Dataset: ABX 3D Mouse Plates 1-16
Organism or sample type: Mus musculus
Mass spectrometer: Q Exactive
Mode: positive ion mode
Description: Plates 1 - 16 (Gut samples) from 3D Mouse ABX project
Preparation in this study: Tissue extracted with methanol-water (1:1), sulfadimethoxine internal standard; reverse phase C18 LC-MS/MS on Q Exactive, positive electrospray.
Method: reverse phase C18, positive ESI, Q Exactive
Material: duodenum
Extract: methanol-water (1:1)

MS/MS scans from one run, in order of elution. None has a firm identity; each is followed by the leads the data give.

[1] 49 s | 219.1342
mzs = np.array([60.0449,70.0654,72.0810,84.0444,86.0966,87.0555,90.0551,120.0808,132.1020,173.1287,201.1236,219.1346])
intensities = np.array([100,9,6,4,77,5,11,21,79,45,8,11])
ann = ["C2H6NO+","C4H8N+","C4H10N+","","C5H12N+","C3H7N2O+","C3H8NO2+","C8H10N+ (CH9NO4 lost)","C6H14NO2+ (C3H5NO2 lost)","C8H17N2O2+ (CH2O2 lost)","C9H17N2O3+ (H2O lost)","precursor"]
What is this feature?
C9H19N2O4+; most likely C9H18N2O4 as [M+H]+. No structure assigned.
Possible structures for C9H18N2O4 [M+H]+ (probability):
  Serylleucine, CC(C)CC(NC(=O)C(N)CO)C(=O)O (0.30)
  Ser-Ile, CCC(C)C(NC(=O)C(N)CO)C(=O)O (0.13)
  not listed (0.57)

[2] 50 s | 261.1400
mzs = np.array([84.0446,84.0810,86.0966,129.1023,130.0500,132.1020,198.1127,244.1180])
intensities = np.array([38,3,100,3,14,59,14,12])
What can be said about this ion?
Fragments with one fitting formula: 132.1020 C6H14NO2+, 86.0966 C5H12N+, 84.0446 C4H6NO+.

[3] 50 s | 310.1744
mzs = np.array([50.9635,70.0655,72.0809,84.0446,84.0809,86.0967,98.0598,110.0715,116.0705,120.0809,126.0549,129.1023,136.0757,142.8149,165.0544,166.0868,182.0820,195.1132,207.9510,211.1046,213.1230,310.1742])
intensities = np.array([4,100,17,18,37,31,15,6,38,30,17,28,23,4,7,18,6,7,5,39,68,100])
ann = ["","C4H8N+","C4H10N+","C4H6NO+","C5H10N+","C5H12N+","C5H8NO+","C5H8N3+","C5H10NO2+","C8H10N+","C6H8NO2+","","C8H10NO+","","C9H9O3+","C9H12NO2+","C9H12NO3+","C10H15N2O2+","","C8H16N2NaO3+ (C5H9NO lost)","C10H17N2O3+ (C3H8NNaO lost)","precursor"]
Best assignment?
Ion formula probably C13H25N3NaO4+. This scan alone may not settle the call.

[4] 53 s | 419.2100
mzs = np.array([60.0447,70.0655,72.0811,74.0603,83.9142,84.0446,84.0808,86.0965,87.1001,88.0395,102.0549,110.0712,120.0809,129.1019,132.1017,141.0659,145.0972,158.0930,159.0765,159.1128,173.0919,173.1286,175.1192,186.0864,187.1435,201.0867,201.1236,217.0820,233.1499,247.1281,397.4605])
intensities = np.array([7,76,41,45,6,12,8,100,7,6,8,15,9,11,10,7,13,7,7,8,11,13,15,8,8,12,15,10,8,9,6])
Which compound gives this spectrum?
Fragments with one fitting formula: 173.1286 C8H17N2O2+, 173.0919 C7H13N2O3+, 159.1128 C7H15N2O2+, 159.0765 C6H11N2O3+, 145.0972 C6H13N2O2+, 141.0659 C6H9N2O2+, 120.0809 C8H10N+, 110.0712 C5H8N3+, 102.0549 C4H8NO2+, 88.0395 C3H6NO2+, 86.0965 C5H12N+, 84.0808 C5H10N+, 84.0446 C4H6NO+, 74.0603 C3H8NO+, 72.0811 C4H10N+, 70.0655 C4H8N+, 60.0447 C2H6NO+.

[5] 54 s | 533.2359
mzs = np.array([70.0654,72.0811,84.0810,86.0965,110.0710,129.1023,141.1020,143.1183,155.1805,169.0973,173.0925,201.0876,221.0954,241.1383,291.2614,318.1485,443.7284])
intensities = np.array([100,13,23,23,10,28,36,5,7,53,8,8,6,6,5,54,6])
ann = ["C4H8N+","C4H10N+","C5H10N+","C5H12N+","C5H8N3+","","C7H13N2O+","C7H15N2O+","C11H23+","C8H13N2O2+","C7H13N2O3+","","","","","C13H24N3O4S+",""]
Identity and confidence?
Ion formula probably C21H37N6O8S+. This ion alone may not settle the call.

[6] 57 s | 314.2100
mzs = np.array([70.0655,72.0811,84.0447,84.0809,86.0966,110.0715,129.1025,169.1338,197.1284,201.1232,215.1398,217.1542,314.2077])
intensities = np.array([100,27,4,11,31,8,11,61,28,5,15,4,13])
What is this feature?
Fragments with one fitting formula: 110.0715 C5H8N3+, 86.0966 C5H12N+, 84.0809 C5H10N+, 72.0811 C4H10N+, 70.0655 C4H8N+.

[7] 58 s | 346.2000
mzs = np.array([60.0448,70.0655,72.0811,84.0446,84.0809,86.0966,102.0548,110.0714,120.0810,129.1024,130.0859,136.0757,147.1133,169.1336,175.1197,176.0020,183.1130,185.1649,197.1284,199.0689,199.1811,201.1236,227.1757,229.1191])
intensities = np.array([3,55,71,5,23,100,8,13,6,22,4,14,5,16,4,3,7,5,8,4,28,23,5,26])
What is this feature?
Fragments with one fitting formula: 169.1336 C9H17N2O+, 136.0757 C8H10NO+, 120.0810 C8H10N+, 110.0714 C5H8N3+, 102.0548 C4H8NO2+, 86.0966 C5H12N+, 84.0809 C5H10N+, 84.0446 C4H6NO+, 72.0811 C4H10N+, 70.0655 C4H8N+.

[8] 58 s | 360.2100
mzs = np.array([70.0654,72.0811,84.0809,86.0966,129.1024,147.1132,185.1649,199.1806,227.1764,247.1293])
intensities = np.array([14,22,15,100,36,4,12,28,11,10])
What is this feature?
Ranked ion formulas (unconfirmed): C20H30N3OS+ (score 0.23, explains 72%). Fragments with one fitting formula: 86.0966 C5H12N+, 84.0809 C5H10N+, 72.0811 C4H10N+, 70.0654 C4H8N+.

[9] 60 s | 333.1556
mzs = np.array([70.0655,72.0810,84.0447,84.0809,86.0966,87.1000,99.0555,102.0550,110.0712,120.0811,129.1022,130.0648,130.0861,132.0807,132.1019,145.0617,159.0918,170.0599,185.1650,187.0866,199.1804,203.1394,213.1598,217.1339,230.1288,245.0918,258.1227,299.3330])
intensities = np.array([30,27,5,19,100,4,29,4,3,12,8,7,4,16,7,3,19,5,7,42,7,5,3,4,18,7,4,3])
ann = ["C4H8N+","C4H10N+","C4H6NO+","C5H10N+","C5H12N+","","C4H7N2O+","C4H8NO2+","","C8H10N+","","C9H8N+","C6H12NO2+","C9H10N+","C6H14NO2+","","C10H11N2+","C11H8NO+","","C11H11N2O+","","","","C13H17N2O+","C13H16N3O+","C13H13N2O3+ (C3H8N2O lost)","",""]
What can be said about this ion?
Likely CC(N)C(=O)NC(Cc1c[nH]c2ccccc12)C(=O)NCC(=O)O or a close isomer (C16H20N4O4, [M+H]+).
Possible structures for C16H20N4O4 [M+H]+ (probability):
  CC(N)C(=O)NC(Cc1c[nH]c2ccccc12)C(=O)NCC(=O)O (0.73)
  not listed (0.27)

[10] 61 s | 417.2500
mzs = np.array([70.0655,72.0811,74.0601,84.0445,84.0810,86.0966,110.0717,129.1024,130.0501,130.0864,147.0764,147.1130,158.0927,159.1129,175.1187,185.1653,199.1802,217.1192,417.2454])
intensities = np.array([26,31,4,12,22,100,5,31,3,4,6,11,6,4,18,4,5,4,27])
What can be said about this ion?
Ranked ion formulas (unconfirmed): C22H33N4O4+ (score 0.25, explains 95%). Fragments with one fitting formula: 158.0927 C6H12N3O2+, 147.1130 C6H15N2O2+, 147.0764 C5H11N2O3+, 86.0966 C5H12N+, 84.0810 C5H10N+, 84.0445 C4H6NO+, 72.0811 C4H10N+, 70.0655 C4H8N+.

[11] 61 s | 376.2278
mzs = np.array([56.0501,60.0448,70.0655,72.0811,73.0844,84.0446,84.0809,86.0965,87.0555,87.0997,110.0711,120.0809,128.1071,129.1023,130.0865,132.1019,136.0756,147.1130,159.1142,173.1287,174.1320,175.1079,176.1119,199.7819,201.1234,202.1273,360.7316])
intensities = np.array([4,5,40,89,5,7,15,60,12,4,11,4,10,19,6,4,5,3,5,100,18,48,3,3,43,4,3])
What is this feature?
C16H31N4O6+; most likely C16H30N4O6 as [M+H]+. No structure assigned. The selected precursor is its M+1 isotope peak.

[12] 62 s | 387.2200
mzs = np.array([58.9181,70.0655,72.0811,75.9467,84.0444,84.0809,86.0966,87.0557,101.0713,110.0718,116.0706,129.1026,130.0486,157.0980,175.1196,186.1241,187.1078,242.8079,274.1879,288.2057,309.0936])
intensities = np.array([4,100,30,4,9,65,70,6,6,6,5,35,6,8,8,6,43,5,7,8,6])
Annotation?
Fragments with one fitting formula: 116.0706 C5H10NO2+, 101.0713 C4H9N2O+, 87.0557 C3H7N2O+, 86.0966 C5H12N+, 84.0809 C5H10N+, 84.0444 C4H6NO+, 72.0811 C4H10N+, 70.0655 C4H8N+.

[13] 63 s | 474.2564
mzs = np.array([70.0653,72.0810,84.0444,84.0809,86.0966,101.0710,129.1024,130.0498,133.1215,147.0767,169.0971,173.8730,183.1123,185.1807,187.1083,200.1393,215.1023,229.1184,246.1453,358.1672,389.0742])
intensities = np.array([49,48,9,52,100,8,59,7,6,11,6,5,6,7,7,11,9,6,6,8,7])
ann = ["C4H8N+","C4H10N+","C4H6NO+","C5H10N+","C5H12N+","C4H9N2O+","","C5H8NO3+","","C5H11N2O3+","C8H13N2O2+","","C9H15N2O2+","","C8H15N2O3+","C9H18N3O2+","C9H15N2O4+","C10H17N2O4+","C10H20N3O4+","",""]
What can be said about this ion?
C20H36N5O8+; most likely C20H35N5O8 as [M+H]+. No structure assigned. This scan alone may not settle the call.

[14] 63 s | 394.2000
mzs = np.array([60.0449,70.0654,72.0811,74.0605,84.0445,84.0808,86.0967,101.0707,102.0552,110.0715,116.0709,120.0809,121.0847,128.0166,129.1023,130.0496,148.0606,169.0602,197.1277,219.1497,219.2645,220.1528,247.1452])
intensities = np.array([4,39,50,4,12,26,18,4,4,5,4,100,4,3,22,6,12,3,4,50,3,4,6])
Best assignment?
Ranked ion formulas (unconfirmed): C16H32N3O6S+ (score 0.42, explains 97%). Fragments with one fitting formula: 148.0606 C5H10NO4+, 130.0496 C5H8NO3+, 120.0809 C8H10N+, 110.0715 C5H8N3+, 86.0967 C5H12N+, 84.0808 C5H10N+, 84.0445 C4H6NO+, 72.0811 C4H10N+, 70.0654 C4H8N+.

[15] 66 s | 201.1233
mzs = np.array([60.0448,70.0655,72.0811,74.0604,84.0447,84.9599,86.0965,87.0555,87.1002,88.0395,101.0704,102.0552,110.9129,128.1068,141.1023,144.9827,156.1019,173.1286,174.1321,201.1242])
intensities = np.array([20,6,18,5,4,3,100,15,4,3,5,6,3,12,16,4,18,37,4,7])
ann = ["C2H6NO+","C4H8N+","C4H10N+","C3H8NO+","C4H6NO+","","C5H12N+","C3H7N2O+","","","C4H9N2O+","C4H8NO2+ (C5H9NO lost)","","C7H14NO+ (C2H3NO2 lost)","C7H13N2O+ (C2H4O2 lost)","","C8H14NO2+ (CH3NO lost)","C8H17N2O2+ (CO lost)","","precursor"]
Identity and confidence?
C9H17N2O3+; most likely C9H16N2O3 as [M+H]+. No structure assigned. Class: Carboxylic acids and derivatives.
Possible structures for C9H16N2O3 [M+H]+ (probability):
  Cyclo-(Ile-Ser), CCC(C)C1NC(=O)C(CO)NC1=O (0.29)
  CC(C)CC1N=C(O)C(CO)N=C1O (0.19)
  not listed (0.52)

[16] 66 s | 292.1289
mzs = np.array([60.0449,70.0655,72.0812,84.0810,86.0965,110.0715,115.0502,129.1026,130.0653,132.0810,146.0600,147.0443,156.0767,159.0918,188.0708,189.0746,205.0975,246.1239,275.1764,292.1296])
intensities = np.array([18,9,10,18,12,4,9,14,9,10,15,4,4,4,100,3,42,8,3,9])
ann = ["C2H6NO+","C4H8N+","C4H10N+","C5H10N+","C5H12N+","C5H8N3+","C4H7N2O2+","","C9H8N+","C9H10N+","C9H8NO+","","C6H10N3O2+","C10H11N2+","C11H10NO2+","","C11H13N2O2+ (C3H5NO2 lost)","C13H16N3O2+ (CH2O2 lost)","","precursor"]
Best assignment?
Likely NC(CO)C(=O)NC(Cc1c[nH]c2ccccc12)C(=O)O or a close isomer (C14H17N3O4, [M+H]+).
Possible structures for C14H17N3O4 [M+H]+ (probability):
  NC(CO)C(=O)NC(Cc1c[nH]c2ccccc12)C(=O)O (0.73)
  not listed (0.27)
